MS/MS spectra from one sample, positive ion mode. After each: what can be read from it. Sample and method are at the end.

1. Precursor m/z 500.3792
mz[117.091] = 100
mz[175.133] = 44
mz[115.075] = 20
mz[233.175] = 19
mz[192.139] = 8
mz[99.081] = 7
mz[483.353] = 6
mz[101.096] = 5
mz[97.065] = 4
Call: [M+NH4]+ of C24H50O9, probably PPG (8), CC(O)COC(C)COC(C)COC(C)COC(C)COC(C)COC(C)COC(C)CO. Class: Organooxygen compounds. Confidence 0.75. RT = 480 s.
Candidates for C24H50O9 [M+NH4]+, with the chance of each: PPG (8), CC(O)COC(C)COC(C)COC(C)COC(C)COC(C)COC(C)COC(C)CO 0.75; OCCCOCCCOCCCOCCCOCCCOCCCOCCCOCCCO 0.05; CC(O)COC(C)COC(C)COC(C)COCC(C)OCC(C)OCC(C)OCC(C)O 0.04; something else 0.16

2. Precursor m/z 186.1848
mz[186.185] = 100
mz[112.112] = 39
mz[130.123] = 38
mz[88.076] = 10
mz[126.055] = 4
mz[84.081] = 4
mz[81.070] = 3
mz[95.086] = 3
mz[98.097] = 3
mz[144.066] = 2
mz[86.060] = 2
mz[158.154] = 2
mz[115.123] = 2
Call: Losses from the precursor: C4H8 to 130.123. Ion C11H24NO+, likely [M+H]+ of C11H23NO; structure open. Confidence 0.85. RT = 480 s

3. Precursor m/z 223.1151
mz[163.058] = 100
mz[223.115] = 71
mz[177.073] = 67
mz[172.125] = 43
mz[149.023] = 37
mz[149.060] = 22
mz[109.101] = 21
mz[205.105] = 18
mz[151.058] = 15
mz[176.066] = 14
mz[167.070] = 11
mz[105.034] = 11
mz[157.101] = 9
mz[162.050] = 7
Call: Losses from the precursor: H2O to 205.105, C2H6O to 177.073. Main product ions: 177.073 C11H13S+, 163.058 C10H11S+. Ion C13H19OS+, likely [M+H]+ of C13H18OS; structure open. Class: Thiophenols. Confidence 0.88. RT = 481 s

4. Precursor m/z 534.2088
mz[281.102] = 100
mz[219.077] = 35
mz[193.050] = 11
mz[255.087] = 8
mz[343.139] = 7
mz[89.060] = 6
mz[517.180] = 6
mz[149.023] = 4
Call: Best ion formula, uncertain: C25H32N3O10+. Confidence 0.54. RT = 483 s

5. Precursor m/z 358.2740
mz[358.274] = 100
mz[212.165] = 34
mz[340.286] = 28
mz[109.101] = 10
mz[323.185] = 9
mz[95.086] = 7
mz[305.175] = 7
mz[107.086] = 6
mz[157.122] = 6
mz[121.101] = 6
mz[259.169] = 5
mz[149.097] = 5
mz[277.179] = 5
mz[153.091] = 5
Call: Best ion formula, uncertain: C23H36NO2+. Confidence 0.57. RT = 485 s

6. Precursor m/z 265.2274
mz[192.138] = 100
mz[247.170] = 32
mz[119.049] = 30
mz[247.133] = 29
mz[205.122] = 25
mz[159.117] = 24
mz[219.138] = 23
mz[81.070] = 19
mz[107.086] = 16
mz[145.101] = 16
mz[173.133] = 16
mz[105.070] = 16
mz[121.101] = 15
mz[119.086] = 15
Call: Best ion formula, uncertain: C16H29N2O+. The call may need more than this one scan. Confidence 0.74. RT = 486 s

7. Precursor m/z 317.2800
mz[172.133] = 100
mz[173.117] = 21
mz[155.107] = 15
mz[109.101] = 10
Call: Best ion formula, uncertain: C17H37N2O3+. This ion alone may not settle the call. Confidence 0.52. RT = 488 s

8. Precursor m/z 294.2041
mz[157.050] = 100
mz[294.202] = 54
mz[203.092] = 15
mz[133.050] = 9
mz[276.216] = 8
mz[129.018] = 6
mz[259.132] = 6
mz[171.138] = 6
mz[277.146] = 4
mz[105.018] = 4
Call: Small ions: 171.138 C10H19O2+, 133.050 C5H9O4+. RT = 489 s

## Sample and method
Source given for the study: environmental samples
Acquired on: Q Exactive
Study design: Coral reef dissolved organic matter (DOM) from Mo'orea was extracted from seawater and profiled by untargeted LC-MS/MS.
Setting: coral reef, Mo'orea
Material: seawater DOM (PPL extract)
Method: Q Exactive LC-MS/MS, PPL extract
Title: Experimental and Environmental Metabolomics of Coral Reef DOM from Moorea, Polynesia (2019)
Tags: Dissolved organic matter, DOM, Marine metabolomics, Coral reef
